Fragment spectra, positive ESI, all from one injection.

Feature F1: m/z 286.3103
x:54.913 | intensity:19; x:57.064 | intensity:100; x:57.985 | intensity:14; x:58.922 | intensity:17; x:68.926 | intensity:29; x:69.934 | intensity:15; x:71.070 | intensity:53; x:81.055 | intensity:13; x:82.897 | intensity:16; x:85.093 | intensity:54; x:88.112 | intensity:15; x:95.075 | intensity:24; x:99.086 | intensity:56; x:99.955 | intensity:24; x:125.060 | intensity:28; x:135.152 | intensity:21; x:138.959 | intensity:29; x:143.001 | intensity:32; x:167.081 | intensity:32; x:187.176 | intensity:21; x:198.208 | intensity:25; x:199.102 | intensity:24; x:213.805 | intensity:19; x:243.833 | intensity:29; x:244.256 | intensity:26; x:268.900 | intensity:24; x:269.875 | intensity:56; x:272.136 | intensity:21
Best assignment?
Best ion formula, uncertain: C18H40NO+. Some main peaks are unassigned, so the spectrum may be mixed. It comes off at 3285 s.

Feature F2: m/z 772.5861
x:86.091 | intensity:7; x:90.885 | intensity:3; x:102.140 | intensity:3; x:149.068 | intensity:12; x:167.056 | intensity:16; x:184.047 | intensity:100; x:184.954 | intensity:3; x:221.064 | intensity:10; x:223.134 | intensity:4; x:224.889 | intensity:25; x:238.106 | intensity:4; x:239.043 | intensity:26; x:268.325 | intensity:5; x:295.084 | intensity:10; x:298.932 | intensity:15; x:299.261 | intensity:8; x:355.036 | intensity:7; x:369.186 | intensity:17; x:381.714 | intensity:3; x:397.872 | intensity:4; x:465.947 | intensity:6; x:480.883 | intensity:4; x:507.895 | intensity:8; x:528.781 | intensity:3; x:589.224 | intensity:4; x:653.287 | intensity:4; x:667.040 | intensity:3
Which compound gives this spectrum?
Best ion formula, uncertain: C43H83NO8P+. Some main peaks are unassigned, so the spectrum may be mixed. It comes off at 3285 s.

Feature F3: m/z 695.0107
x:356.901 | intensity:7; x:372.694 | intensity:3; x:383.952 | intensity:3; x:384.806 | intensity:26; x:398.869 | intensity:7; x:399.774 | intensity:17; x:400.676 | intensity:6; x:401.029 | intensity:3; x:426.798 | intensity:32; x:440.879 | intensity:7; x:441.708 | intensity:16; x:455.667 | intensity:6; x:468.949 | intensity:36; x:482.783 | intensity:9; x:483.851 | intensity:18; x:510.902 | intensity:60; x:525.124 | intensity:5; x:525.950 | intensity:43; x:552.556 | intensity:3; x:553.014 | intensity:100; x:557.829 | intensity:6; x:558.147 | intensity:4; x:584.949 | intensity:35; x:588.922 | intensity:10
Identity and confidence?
Likely inorganic or metal-containing ion. It comes off at 3285 s.

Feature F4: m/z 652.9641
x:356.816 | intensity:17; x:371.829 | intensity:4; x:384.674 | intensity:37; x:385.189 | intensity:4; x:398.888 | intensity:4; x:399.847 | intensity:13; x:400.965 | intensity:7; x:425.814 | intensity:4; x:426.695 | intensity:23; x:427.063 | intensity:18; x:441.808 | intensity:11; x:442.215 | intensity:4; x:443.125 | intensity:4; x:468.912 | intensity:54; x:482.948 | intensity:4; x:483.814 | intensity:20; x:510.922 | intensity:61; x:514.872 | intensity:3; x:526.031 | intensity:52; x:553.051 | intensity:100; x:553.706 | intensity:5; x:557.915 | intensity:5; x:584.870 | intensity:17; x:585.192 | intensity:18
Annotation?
Likely inorganic or metal-containing ion. It comes off at 3285 s.

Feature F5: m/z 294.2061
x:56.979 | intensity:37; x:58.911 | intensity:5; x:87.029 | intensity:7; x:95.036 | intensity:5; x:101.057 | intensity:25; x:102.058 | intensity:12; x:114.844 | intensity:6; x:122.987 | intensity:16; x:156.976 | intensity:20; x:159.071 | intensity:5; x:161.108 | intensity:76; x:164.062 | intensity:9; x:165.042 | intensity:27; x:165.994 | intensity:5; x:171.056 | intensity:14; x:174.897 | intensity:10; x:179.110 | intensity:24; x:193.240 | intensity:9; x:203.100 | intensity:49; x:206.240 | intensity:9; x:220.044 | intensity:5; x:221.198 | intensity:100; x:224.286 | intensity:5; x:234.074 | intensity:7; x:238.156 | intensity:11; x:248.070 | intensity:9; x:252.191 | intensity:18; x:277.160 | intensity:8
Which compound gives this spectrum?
Best ion formula, uncertain: C17H28NO3+. Some main peaks are unassigned, so the spectrum may be mixed. It comes off at 3285 s.

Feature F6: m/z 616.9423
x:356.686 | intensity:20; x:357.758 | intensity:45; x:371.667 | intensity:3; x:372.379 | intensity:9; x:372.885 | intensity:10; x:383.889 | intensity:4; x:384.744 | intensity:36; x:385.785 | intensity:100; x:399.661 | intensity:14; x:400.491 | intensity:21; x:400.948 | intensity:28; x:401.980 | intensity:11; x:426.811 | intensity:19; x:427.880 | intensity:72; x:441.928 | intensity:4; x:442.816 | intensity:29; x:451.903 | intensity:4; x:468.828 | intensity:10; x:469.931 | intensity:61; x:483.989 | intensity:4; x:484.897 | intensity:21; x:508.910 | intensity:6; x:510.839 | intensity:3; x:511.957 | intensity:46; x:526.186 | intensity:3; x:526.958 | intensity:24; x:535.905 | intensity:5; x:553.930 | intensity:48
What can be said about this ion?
Likely inorganic or metal-containing ion. It comes off at 3285 s.

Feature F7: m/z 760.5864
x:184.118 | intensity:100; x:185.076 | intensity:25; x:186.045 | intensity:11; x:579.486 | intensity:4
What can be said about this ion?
Best ion formula, uncertain: C42H83NO8P+. This scan alone may not settle the call. Some main peaks are unassigned, so the spectrum may be mixed. It comes off at 3285 s.

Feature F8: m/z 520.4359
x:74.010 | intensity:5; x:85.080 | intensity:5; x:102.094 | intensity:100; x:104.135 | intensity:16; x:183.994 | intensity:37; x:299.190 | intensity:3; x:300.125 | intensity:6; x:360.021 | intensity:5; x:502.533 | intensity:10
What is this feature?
Best ion formula, uncertain: C32H58NO4+. Some main peaks are unassigned, so the spectrum may be mixed. It comes off at 3285 s.

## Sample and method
Species: Homo sapiens
MS platform: Orbitrap Eclipse
Study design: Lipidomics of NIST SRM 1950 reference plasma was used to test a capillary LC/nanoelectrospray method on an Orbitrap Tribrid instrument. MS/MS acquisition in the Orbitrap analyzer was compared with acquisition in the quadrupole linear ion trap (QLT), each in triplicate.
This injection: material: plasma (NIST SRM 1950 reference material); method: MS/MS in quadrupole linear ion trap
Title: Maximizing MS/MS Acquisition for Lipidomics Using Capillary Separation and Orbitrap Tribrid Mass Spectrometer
Tags: lipidomics, nanoLC, tribrid instrument
